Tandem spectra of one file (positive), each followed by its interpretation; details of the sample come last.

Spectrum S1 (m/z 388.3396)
S (>30%)	129.054 [C6H9O3+] 147.064 [C6H11O4+] 111.043 [C6H7O2+] 101.060 [C5H9O2+]
M (5-30%)	71.086 [C5H11+] 80.948 57.070 [C4H9+ (*CCCC)] 82.945 92.038 130.057 284.976 149.023 149.851 308.991 94.881
W (<5%)	63.957
-> Likely Di(2-ethylhexyl) adipate, CCCCC(CC)COC(=O)CCCCC(=O)OCC(CC)CCCC (C22H42O4, [M+NH4]+). Confidence 0.76. Retention 3.6 min.
Ranked candidates for C22H42O4 [M+NH4]+: Di(2-ethylhexyl) adipate, CCCCC(CC)COC(=O)CCCCC(=O)OCC(CC)CCCC: 76%; other: 24%

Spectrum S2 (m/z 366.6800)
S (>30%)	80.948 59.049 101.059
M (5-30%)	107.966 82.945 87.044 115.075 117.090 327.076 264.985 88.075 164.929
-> By mass alone: 117.090 C6H13O2+, 115.075 C6H11O2+, 101.059 C5H9O2+, 88.075 C4H10NO+, 87.044 C4H7O2+, 59.049 C3H7O+. No formula scored well. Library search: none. Retention 3.6 min.

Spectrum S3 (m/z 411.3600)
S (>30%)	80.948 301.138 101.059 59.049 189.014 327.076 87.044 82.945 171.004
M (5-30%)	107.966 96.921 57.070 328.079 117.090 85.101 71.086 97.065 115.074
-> By mass alone: 117.090 C6H13O2+, 101.059 C5H9O2+, 97.065 C6H9O+, 87.044 C4H7O2+, 85.101 C6H13+, 71.086 C5H11+, 59.049 C3H7O+. No formula scored well. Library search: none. Retention 3.6 min.

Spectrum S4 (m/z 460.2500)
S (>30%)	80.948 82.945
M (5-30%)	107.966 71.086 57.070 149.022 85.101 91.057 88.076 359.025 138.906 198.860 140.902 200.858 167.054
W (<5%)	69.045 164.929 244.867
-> By mass alone: 88.076 C4H10NO+, 85.101 C6H13+, 71.086 C5H11+. No formula scored well. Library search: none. Retention 3.6 min.

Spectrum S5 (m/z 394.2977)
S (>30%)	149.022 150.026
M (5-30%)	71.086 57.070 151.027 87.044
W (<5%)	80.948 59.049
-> By mass alone: 87.044 C4H7O2+, 71.086 C5H11+. No formula scored well. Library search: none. Retention 3.7 min.

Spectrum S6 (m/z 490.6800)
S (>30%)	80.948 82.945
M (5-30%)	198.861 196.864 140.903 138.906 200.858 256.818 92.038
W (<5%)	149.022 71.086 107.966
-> Reads as inorganic or metal-containing ion. Confidence 0.65. Retention 3.7 min.

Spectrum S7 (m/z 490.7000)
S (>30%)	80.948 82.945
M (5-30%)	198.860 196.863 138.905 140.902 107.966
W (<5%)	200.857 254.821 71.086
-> Reads as inorganic or metal-containing ion. Confidence 0.65. Retention 3.7 min.

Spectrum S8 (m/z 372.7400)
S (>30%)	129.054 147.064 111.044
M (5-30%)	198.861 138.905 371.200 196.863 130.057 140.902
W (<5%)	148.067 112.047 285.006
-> By mass alone: 129.054 C6H9O3+, 111.044 C6H7O2+. No formula scored well. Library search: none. Retention 3.8 min.

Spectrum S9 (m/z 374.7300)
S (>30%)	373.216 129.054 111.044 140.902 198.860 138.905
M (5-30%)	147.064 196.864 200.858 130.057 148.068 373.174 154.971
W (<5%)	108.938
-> By mass alone: 129.054 C6H9O3+, 111.044 C6H7O2+. No formula scored well. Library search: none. Retention 3.8 min.

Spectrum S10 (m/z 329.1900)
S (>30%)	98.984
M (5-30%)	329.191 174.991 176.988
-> Best ion formula, uncertain: C15H30NaO6+. Another ion of the same compound would help confirm this. Confidence 0.53. Retention 3.8 min.

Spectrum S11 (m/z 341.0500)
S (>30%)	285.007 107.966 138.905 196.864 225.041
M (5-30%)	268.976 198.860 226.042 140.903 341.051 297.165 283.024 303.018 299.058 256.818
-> Reads as siloxane background ion. A better scan would help confirm this. Confidence 0.93. Retention 3.8 min.

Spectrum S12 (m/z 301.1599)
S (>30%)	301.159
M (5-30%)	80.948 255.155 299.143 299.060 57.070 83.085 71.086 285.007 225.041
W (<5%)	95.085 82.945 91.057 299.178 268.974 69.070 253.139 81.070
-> Losses from the precursor: CH2O2 to 255.155. By mass alone: 95.085 C7H11+, 83.085 C6H11+, 81.070 C6H9+, 71.086 C5H11+, 69.070 C5H9+. No formula scored well. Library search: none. Retention 3.9 min.

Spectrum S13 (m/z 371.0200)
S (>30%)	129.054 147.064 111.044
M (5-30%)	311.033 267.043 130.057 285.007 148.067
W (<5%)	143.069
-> By mass alone: 129.054 C6H9O3+, 111.044 C6H7O2+. No formula scored well. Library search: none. Retention 4.0 min.

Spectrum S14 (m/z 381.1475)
S (>30%)	160.059 [C6H10NO4+] 132.065 [C5H10NO3+] 87.044 [C4H7O2+] 70.065 [C4H8N+] 114.054 [C5H8NO2+]
M (5-30%)	59.049 [C3H7O+] 101.059 [C5H9O2+] 115.074 [C6H11O2+] 92.037 [C5H4N2+•] 72.081 [C4H10N+] 86.060 [C4H8NO+] 114.091 [C6H12NO+] 88.039 [C3H6NO2+] 116.107 [C6H14NO+] 218.250 151.952 75.044 [C3H7O2+] 57.053
-> Tentatively EGTA, O=C(O)CN(CCOCCOCCN(CC(=O)O)CC(=O)O)CC(=O)O (C14H24N2O10, [M+H]+). Likely class: Carboxylic acids and derivatives. Confidence 0.58. Retention 4.1 min.
Ranked candidates for C14H24N2O10 [M+H]+: EGTA, O=C(O)CN(CCOCCOCCN(CC(=O)O)CC(=O)O)CC(=O)O: 58%; CC(OCCN(CC(=O)O)CC(=O)O)OCCN(CC(=O)O)CC(=O)O: 6%; CCN(CC(=O)O)C(OCCOC(C(=O)O)N(CC)CC(=O)O)C(=O)O: 6%; O=C(O)CN(CCN(CC(=O)O)C(CCO)(CCO)C(=O)O)CC(=O)O: 5%; CCN(CC(=O)O)C(OC(C)OC(C(=O)O)N(CC)CC(=O)O)C(=O)O: 4%; other: 21%

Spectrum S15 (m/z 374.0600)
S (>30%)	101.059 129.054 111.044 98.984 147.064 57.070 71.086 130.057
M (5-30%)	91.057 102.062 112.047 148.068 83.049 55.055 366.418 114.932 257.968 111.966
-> By mass alone: 129.054 C6H9O3+, 111.044 C6H7O2+, 101.059 C5H9O2+, 83.049 C5H7O+, 55.055 C4H7+. Ranked ion formulas (unconfirmed): C14H17NO9P+ (score 0.41, explains 52%). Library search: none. Retention 4.1 min.

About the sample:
Organism or sample type: Theonella swinhoei
MS platform: Q Exactive
Sample metadata: strain: yellow chemotype
Study: Theonella swinhoei (yellow chemotype) and Entotheonella enriched cell fractions
